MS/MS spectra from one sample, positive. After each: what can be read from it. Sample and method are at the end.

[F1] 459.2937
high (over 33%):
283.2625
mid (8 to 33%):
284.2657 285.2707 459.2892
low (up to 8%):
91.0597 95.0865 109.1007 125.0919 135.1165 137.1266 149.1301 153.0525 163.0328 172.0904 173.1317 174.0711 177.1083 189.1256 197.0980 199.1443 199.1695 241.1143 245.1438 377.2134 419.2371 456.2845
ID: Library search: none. Formula: undetermined. By mass alone: 109.1007 C8H13+. It comes off at 7.4 min.

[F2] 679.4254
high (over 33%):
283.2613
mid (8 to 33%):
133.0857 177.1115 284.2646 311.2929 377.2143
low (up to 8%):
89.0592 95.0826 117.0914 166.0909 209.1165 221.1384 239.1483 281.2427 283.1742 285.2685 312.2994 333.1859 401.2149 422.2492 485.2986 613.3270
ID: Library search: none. Formula: undetermined. By mass alone: 117.0914 C6H13O2+, 89.0592 C4H9O2+. It comes off at 7.0 min.

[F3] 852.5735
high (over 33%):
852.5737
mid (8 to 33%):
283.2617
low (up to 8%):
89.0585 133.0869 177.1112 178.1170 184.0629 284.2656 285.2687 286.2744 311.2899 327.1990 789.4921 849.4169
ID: Ion formula probably C47H83NO10P+. It comes off at 7.4 min.
Annotated peaks: 286.2744 C17H36NO2+; 852.5737 precursor

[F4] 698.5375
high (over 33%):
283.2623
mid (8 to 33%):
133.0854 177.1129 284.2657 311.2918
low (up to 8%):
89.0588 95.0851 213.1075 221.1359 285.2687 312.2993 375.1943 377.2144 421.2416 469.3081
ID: Likely formula C36H72O11 ([M+NH4]+, ion C36H76NO11+). Likely class: Fatty Acyls. A better scan would help confirm this. It comes off at 8.1 min.
Possible structures for C36H72O11 [M+NH4]+ (probability): CCCCCCCCCCCCCCCCCC(=O)OCCOCCOCCOCCOCCOCCOCCOCCOCCO 0.39; none of these 0.61

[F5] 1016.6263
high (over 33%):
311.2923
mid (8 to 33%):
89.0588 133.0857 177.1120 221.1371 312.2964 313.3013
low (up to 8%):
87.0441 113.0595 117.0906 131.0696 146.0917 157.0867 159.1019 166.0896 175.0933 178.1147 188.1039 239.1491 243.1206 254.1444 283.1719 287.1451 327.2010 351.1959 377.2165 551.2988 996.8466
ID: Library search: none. Formula: undetermined. By mass alone: 146.0917 C5H12N3O2+, 89.0588 C4H9O2+. Commonly read as 89.0588 (polyethylene glycol unit), though other structures fit. It comes off at 7.1 min.

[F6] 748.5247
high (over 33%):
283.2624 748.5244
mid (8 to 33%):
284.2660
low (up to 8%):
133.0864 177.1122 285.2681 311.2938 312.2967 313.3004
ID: Ion formula probably C38H76NaO12+. What was isolated is the M+1 isotope of that ion. It comes off at 8.0 min.

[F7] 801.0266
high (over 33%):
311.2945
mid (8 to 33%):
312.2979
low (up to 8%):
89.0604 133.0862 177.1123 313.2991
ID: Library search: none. Formula: undetermined. By mass alone: 89.0604 C4H9O2+. It comes off at 7.6 min.

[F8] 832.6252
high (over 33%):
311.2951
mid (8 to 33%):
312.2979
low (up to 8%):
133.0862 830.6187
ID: Likely formula C42H84O14 ([M+NH4]+, ion C42H88NO14+). What was isolated is the M+2 isotope of that ion. It comes off at 8.0 min.

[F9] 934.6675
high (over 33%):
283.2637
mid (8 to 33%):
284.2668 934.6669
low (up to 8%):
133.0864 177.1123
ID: [M+NH4]+ of C46H92O17; a weak lead is CCCCCCCCCCCCCCCC(=O)OCCOCCOCCOCCOCCOCCOCCOCCOCCOCCOCCOCCOCCOCCOCCO or something close to it. Likely class: Fatty Acyls. It comes off at 7.3 min.
Possible structures for C46H92O17 [M+NH4]+ (probability): CCCCCCCCCCCCCCCC(=O)OCCOCCOCCOCCOCCOCCOCCOCCOCCOCCOCCOCCOCCOCCOCCO 0.70; none of these 0.30

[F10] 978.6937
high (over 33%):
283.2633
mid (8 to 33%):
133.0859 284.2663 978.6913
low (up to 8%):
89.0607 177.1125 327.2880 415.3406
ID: Likely formula C48H96O18 ([M+NH4]+, ion C48H100NO18+). It comes off at 7.4 min.
Possible structures for C48H96O18 [M+NH4]+ (probability): CCCCCCCCCCCCCCCC(=O)OCCOCCOCCOCCOCCOCCOCCOCCOCCOCCOCCOCCOCCOCCOCCOCCO (in silico) 0.22; none of these 0.78
Annotated peaks: 89.0607 C4H9O2+; 978.6913 precursor

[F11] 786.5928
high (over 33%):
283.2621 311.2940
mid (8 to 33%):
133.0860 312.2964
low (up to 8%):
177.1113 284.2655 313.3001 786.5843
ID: [M+NH4]+ of C40H80O13; a weak lead is CCCCCCCCCCCCCCCCCC(=O)OCCOCCOCCOCCOCCOCCOCCOCCOCCOCCOCCO or something close to it. It comes off at 8.0 min.
Possible structures for C40H80O13 [M+NH4]+ (probability): CCCCCCCCCCCCCCCCCC(=O)OCCOCCOCCOCCOCCOCCOCCOCCOCCOCCOCCO 0.65; none of these 0.35

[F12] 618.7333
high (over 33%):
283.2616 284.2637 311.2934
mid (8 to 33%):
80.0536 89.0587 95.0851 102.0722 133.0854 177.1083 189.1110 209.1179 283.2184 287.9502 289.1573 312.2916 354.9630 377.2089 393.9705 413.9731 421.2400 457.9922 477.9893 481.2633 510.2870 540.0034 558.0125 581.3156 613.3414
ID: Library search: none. Formula: undetermined. By mass alone: 95.0851 C7H11+, 89.0587 C4H9O2+. Commonly read as 89.0587 (polyethylene glycol unit), though other structures fit. It comes off at 7.1 min.

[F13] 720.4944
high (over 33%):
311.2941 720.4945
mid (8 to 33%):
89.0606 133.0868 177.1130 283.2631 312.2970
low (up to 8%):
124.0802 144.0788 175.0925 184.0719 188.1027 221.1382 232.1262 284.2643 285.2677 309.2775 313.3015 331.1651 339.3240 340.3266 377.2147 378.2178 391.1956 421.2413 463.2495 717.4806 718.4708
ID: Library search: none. Formula: undetermined. By mass alone: 89.0606 C4H9O2+. Commonly read as 89.0606 (polyethylene glycol unit), though other structures fit. It comes off at 7.5 min.

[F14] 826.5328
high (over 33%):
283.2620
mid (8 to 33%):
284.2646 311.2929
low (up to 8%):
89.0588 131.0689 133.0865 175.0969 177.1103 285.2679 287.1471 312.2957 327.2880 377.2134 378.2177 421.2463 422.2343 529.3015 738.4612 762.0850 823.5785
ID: Ion formula probably C44H76NO13+. It comes off at 8.2 min.
Annotated peaks: 327.2880 C20H39O3+; 738.4612 C43H64NO9+ (CH12O4 lost)

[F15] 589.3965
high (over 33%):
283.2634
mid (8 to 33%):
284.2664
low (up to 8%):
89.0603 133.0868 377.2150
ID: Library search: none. Formula candidates: C31H57O10+ (80% of fragment height). It comes off at 7.3 min.

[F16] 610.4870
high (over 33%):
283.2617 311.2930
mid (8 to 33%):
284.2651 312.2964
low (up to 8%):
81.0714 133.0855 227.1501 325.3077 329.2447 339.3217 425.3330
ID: [M+NH4]+ of C32H64O9; a weak lead is CCCCCCCCCCCCCCCCCC(=O)OCCOCCOCCOCCOCCOCCOCCO or something close to it. Likely class: Fatty Acyls. A better scan would help confirm this. It comes off at 8.1 min.
Possible structures for C32H64O9 [M+NH4]+ (probability): CCCCCCCCCCCCCCCCCC(=O)OCCOCCOCCOCCOCCOCCOCCO 0.52; none of these 0.48

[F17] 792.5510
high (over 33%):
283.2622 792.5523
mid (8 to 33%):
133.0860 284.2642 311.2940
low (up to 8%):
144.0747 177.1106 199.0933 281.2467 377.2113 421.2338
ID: Ion formula probably C45H79NO8P+. A better scan would help confirm this. It comes off at 8.0 min.
Annotated peaks: 421.2338 C20H38O7P+; 792.5523 precursor

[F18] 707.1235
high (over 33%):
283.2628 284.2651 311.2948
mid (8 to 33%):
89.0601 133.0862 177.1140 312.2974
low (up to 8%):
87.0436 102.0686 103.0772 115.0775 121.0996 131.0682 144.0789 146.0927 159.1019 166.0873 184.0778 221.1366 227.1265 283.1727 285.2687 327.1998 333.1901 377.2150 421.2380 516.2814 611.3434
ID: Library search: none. Formula: undetermined. By mass alone: 159.1019 C8H15O3+, 89.0601 C4H9O2+. It comes off at 7.0 min.

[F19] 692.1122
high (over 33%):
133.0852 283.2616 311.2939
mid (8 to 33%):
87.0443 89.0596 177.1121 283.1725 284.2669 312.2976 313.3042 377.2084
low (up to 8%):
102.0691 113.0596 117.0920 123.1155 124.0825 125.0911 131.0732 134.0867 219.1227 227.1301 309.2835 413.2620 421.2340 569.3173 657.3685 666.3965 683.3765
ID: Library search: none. Formula: undetermined. By mass alone: 117.0920 C6H13O2+, 89.0596 C4H9O2+, 87.0443 C4H7O2+. Commonly read as 89.0596 (polyethylene glycol unit), though other structures fit. It comes off at 7.0 min.

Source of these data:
Organism: Homo sapiens
MS platform: maXis
Study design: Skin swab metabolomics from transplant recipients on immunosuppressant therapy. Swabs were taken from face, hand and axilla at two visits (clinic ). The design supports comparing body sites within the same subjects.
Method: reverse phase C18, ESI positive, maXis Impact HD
Side: Left
Time: lab visit
Treatment: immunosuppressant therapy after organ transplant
Extract: methanol 100%
Clinical group: transplant recipients, chronic illness
Material: face skin swab
Project: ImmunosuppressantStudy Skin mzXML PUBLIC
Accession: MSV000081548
